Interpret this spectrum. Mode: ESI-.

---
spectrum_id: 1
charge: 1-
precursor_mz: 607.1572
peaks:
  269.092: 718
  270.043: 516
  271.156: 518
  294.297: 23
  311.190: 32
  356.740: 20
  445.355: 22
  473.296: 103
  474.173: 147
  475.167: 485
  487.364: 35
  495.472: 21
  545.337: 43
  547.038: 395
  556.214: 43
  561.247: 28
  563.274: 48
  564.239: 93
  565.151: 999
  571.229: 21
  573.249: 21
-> Tentative composition C28H29O15-. What was isolated is the M+2 isotope of that ion. RT = 4104 s Collision energy 35.

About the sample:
Listed for the study as a whole: Petroselinum crispum, blank sample
Acquired on: LTQ-FT (Thermo Fisher Scientific)
Sample metadata: organism: Petroselinum crispum; treatment: greenhouse grown, 34S labeled; tissue: shoot; cultivar: Paramount
Title: LC-MS analysis of parsley
